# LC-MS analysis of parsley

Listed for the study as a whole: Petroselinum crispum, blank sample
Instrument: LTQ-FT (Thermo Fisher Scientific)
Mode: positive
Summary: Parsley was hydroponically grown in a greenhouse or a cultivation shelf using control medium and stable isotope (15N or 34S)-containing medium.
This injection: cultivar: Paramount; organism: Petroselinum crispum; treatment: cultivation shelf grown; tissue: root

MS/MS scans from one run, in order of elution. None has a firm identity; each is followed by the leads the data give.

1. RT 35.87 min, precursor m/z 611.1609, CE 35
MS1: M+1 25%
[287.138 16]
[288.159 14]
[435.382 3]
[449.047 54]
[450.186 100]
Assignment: Ion formula probably C27H31O16+. This scan alone may not settle the call.

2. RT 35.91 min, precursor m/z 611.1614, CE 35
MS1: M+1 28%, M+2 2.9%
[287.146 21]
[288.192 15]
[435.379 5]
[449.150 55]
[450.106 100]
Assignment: Ion formula probably C27H31O16+. This scan alone may not settle the call. Much of the strong signal is not assigned to this ion.

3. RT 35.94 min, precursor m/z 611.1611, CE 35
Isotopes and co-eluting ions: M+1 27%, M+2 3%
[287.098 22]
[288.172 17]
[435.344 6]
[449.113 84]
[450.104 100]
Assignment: Ion formula C27H31O16+; adduct and structure open. This scan alone may not settle the call.

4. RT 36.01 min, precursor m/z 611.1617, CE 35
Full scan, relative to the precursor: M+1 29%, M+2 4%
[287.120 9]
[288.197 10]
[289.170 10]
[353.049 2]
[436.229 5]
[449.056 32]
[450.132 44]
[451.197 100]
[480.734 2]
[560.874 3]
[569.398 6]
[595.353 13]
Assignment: Ion formula probably C27H31O16+. This scan alone may not settle the call.

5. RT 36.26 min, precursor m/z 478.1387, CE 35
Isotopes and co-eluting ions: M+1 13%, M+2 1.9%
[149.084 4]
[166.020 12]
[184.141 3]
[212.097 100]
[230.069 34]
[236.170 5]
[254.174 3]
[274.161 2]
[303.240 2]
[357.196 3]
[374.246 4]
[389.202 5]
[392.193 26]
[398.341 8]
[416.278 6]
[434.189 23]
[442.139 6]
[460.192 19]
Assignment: Candidate ion formulas, none certain: C19H30NO9P2+ (48% of fragment height). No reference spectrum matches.

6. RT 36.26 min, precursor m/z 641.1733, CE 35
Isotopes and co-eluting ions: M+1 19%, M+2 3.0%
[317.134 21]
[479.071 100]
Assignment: Ion formula probably C28H33O17+. This scan alone may not settle the call.

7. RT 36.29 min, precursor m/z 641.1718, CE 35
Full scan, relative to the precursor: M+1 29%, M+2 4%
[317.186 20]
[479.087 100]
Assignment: Ion formula probably C28H33O17+. This scan alone may not settle the call.

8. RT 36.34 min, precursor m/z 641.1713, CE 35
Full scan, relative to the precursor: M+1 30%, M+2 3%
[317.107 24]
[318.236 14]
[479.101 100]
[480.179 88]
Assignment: Ion formula probably C28H33O17+. This scan alone may not settle the call. Confidence 0.69.
Peaks:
- 317.107 C10H21O11+
- 479.101 C18H23O15+ loss of C10H10O2
Ranked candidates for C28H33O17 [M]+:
- Petunidin 3,5-O-diglucoside, COc1cc(-c2[o+]c3cc(O)cc(OC4OC(CO)C(O)C(O)C4O)c3cc2OC2OC(CO)C(O)C(O)C2O)cc(O)c1O: 0.17
- something else: 0.83
